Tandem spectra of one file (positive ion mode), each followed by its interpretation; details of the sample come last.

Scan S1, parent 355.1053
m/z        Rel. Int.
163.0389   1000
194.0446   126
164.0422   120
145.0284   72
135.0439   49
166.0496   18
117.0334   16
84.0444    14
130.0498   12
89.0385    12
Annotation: Tentative formulas, best first: C16H20ClN2O5+, score 0.24. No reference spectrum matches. Retention 100 s.

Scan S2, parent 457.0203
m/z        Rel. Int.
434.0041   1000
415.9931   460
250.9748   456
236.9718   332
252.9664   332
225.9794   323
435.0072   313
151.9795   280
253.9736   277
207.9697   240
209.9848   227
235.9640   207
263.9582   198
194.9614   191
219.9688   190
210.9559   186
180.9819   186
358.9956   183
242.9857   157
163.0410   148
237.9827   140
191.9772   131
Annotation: Likely inorganic or metal-containing ion. (p = 0.65). Retention 110 s.

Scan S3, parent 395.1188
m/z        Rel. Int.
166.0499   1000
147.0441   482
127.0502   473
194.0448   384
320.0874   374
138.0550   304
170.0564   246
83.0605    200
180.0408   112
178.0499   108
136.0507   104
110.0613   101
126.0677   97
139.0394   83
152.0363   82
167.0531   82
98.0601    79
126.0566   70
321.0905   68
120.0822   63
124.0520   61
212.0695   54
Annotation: Likely metal adduct ion. (p = 0.51). Retention 114 s.

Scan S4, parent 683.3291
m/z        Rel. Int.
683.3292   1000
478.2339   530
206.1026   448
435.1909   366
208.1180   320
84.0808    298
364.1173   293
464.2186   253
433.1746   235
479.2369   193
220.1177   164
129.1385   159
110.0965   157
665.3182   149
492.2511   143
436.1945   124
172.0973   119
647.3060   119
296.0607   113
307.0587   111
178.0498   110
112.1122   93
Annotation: Mass differences fit H2O to 665.3182, 2 H2O to 647.3060. Small ions: 172.0973 C8H14NO3+, 129.1385 C7H17N2+, 112.1122 C7H14N+, 110.0965 C7H12N+, 84.0808 C5H10N+. Tentative formulas, best first: C35H47N4O10+, score 0.16. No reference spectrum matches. Retention 116 s.

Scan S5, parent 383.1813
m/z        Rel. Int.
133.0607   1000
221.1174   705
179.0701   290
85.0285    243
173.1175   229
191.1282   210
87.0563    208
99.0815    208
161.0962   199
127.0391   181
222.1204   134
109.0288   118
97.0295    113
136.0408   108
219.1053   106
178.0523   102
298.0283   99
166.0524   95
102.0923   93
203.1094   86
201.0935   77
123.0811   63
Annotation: Small ions: 173.1175 C9H17O3+, 127.0391 C6H7O3+, 123.0811 C8H11O+, 109.0288 C6H5O2+, 85.0285 C4H5O2+. Tentative formulas, best first: C18H27N2O7+, score 0.25. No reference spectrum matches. Retention 140 s.

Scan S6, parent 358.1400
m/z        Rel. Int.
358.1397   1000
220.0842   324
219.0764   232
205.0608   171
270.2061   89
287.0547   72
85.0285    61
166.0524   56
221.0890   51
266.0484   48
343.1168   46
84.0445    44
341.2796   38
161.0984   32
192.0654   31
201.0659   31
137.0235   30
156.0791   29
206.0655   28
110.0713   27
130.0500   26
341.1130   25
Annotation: Small ions: 130.0500 C5H8NO3+, 85.0285 C4H5O2+, 84.0445 C4H6NO+. No confident formula. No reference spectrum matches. Retention 145 s.

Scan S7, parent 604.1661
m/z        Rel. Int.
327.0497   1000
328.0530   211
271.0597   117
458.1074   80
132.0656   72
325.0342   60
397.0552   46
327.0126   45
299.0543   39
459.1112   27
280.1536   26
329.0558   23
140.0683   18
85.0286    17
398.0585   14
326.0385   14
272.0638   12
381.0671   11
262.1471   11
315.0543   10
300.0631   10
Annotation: Ion formula probably C28H30NO14+. (p = 0.66). Retention 157 s.
Peak formulas, by exact mass: m/z 132.0656 C5H10NO3+ | m/z 271.0597 C15H11O5+ | m/z 325.0342 C17H9O7+ | m/z 327.0497 C17H11O7+ | m/z 397.0552 C20H13O9+ | m/z 458.1074 C22H20NO10+ (loss of C6H10O4)

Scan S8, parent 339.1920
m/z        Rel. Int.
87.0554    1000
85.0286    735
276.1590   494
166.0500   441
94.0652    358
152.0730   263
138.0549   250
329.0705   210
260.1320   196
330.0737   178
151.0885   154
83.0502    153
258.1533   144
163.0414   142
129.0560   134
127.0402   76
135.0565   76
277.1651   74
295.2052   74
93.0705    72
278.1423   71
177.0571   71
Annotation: Small ions: 94.0652 C6H8N+, 93.0705 C7H9+, 87.0554 C3H7N2O+, 85.0286 C4H5O2+. Tentative formulas, best first: C17H27N2O5+, score 0.49. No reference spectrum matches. Retention 162 s.

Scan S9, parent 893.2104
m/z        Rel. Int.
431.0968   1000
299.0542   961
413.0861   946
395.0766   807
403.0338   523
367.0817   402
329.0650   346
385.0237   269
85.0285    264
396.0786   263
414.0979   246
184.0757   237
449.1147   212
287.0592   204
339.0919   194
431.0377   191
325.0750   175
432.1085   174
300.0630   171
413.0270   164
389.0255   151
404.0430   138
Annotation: Small ions: 85.0285 C4H5O2+. No confident formula. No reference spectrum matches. Retention 169 s.

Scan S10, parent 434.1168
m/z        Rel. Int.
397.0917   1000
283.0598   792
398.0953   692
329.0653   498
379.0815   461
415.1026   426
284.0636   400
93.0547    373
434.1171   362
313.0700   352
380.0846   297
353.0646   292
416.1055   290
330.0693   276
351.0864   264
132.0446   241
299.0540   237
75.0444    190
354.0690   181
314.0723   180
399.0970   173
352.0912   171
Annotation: Likely metal adduct ion. (p = 0.66). Retention 178 s.

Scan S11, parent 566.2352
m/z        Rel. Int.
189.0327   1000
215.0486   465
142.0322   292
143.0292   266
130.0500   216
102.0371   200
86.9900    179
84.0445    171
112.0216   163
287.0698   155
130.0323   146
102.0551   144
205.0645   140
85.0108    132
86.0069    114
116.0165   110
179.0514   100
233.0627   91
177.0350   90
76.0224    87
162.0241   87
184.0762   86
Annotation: Ion formula probably C23H40N3O11S+. (p = 0.56). Retention 180 s.
Peak formulas, by exact mass: m/z 76.0224 C2H6NS+ | m/z 84.0445 C4H6NO+ | m/z 85.0108 C4H5S+ | m/z 86.0069 C3H4NS+ | m/z 86.9900 C3H3OS+ | m/z 102.0371 C4H8NS+ | m/z 102.0551 C4H8NO2+ | m/z 112.0216 C5H6NS+ | m/z 116.0165 C4H6NOS+ | m/z 130.0323 C5H8NOS+ | m/z 130.0500 C5H8NO3+ | m/z 142.0322 C6H8NOS+ | m/z 184.0762 C12H10NO+

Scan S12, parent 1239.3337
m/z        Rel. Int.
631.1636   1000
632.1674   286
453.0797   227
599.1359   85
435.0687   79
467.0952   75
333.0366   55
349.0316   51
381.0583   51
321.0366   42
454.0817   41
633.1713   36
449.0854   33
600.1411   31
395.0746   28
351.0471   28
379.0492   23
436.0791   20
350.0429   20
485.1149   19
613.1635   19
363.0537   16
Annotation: Ion formula probably C56H64NaO30+. Some main peaks are unassigned, so the spectrum may be mixed. Retention 181 s.

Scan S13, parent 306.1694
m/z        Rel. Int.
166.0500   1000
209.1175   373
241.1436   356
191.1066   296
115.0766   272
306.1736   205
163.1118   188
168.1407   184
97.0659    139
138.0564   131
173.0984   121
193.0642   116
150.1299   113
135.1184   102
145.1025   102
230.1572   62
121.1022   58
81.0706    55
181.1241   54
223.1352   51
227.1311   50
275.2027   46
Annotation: Likely formula C17H23NO4 ([M+H]+, ion C17H24NO4+). (p = 0.73). Retention 195 s.
Peak formulas, by exact mass: m/z 81.0706 C6H9+ | m/z 121.1022 C9H13+ (loss of C8H11NO4) | m/z 163.1118 C11H15O+ (loss of C6H9NO3) | m/z 166.0500 C8H8NO3+ (loss of C9H16O) | m/z 191.1066 C12H15O2+ (loss of C5H9NO2) | m/z 193.0642 C14H9O+ (loss of C3H15NO3) | m/z 209.1175 C12H17O3+ (loss of C5H7NO) | m/z 241.1436 C13H21O4+ (loss of C4H3N) | m/z 306.1736 precursor

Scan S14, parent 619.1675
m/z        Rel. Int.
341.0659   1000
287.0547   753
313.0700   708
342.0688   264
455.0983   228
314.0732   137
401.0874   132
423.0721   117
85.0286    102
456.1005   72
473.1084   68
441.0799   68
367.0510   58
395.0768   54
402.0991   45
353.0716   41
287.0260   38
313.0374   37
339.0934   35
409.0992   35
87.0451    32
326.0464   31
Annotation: Small ions: 85.0286 C4H5O2+. No confident formula. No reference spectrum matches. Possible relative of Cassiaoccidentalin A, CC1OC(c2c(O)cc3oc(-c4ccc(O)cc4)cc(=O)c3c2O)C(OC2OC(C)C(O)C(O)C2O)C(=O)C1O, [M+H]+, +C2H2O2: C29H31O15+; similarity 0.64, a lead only. Retention 197 s.

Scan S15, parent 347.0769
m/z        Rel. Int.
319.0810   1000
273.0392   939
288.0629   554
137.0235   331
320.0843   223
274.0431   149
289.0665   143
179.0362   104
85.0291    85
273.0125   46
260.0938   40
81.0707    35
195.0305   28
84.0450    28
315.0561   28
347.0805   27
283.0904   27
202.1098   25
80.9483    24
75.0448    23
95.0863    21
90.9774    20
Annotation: Mass differences fit CO to 319.0810. Small ions: 85.0291 C4H5O2+. Tentative formulas, best first: C18H11N4O4+, score 0.11. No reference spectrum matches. Retention 203 s.

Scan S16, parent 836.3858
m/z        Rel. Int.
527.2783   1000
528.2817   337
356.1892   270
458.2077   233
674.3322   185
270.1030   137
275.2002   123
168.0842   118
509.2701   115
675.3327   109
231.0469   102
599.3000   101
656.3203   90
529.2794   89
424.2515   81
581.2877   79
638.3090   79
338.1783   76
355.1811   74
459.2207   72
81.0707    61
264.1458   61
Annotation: Mass differences fit C6H10O5 to 674.3322. Small ions: 81.0707 C6H9+. No confident formula. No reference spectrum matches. Retention 205 s.

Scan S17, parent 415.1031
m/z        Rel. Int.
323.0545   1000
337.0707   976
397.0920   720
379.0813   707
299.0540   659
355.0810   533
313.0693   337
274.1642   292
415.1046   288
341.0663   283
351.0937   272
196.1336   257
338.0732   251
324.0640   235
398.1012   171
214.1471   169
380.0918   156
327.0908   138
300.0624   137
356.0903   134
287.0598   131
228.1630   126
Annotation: Likely formula C21H18O9 ([M+H]+, ion C21H19O9+). (p = 0.74). Retention 211 s.
Peak formulas, by exact mass: m/z 299.0540 C16H11O6+ (loss of C5H8O3) | m/z 300.0624 C16H12O6+• | m/z 313.0693 C17H13O6+ (loss of C4H6O3) | m/z 323.0545 C18H11O6+ (loss of C3H8O3) | m/z 324.0640 C18H12O6+• | m/z 337.0707 C19H13O6+ (loss of C2H6O3) | m/z 341.0663 C18H13O7+ (loss of C3H6O2) | m/z 355.0810 C19H15O7+ (loss of C2H4O2) | m/z 356.0903 C19H16O7+• | m/z 379.0813 C21H15O7+ (loss of 2 H2O) | m/z 397.0920 C21H17O8+ (loss of H2O) | m/z 398.1012 C21H18O8+• | m/z 415.1046 precursor

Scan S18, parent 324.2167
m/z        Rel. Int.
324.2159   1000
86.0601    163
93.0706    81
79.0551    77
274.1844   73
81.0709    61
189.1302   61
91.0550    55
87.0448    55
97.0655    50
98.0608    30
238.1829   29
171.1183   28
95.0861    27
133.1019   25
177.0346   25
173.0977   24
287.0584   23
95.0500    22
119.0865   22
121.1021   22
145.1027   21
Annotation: Likely formula C18H29NO4 ([M+H]+, ion C18H30NO4+). (p = 0.76). Retention 212 s.
Peak formulas, by exact mass: m/z 79.0551 C6H7+ | m/z 81.0709 C6H9+ | m/z 86.0601 C4H8NO+ | m/z 87.0448 C4H7O2+ | m/z 91.0550 C7H7+ | m/z 93.0706 C7H9+ | m/z 95.0500 C6H7O+ | m/z 95.0861 C7H11+ | m/z 97.0655 C6H9O+ | m/z 98.0608 C5H8NO+ | m/z 119.0865 C9H11+ | m/z 121.1021 C9H13+ | m/z 133.1019 C10H13+ (loss of C8H17NO4) | m/z 324.2159 precursor

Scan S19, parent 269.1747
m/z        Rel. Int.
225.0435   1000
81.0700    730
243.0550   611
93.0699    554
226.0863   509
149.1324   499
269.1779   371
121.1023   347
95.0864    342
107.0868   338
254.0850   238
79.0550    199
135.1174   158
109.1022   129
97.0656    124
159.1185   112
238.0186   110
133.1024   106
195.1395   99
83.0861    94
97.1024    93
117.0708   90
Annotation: Composition C15H25O4+; not identified further. Retention 217 s.

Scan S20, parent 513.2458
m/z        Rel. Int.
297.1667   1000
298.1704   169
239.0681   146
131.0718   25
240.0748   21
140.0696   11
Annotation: Tentative formulas, best first: C27H38NaO8+, score 0.31. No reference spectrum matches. Retention 233 s.

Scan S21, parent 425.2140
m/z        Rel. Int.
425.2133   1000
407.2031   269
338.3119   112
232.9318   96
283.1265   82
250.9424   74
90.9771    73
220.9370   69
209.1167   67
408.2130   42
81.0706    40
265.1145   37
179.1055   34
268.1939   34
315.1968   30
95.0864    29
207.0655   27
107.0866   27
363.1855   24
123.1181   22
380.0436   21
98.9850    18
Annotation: Mass differences fit H2O to 407.2031. Small ions: 81.0706 C6H9+. No confident formula. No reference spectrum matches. Retention 257 s.

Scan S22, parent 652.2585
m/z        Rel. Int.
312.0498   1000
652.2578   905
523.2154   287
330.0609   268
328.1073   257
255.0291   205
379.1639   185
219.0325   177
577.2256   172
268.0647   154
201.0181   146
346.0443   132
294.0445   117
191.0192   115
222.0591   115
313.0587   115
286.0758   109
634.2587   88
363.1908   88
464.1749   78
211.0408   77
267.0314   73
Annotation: Mass differences fit C2H5NO2 to 577.2256, C5H7NO3 to 523.2154. No confident formula. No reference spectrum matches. Retention 260 s.

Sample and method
Species: Zea mays with Bacillus subtilis
Instrument: Q-Exactive
Preparation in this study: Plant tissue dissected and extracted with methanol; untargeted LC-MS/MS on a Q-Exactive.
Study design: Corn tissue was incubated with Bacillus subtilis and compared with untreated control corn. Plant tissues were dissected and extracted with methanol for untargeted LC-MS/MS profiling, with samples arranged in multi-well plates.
Treatment: Bacillus subtilis inoculation
Extract: methanol
Material: corn plant tissue
Dataset: Corn-Bacillus Interaction V
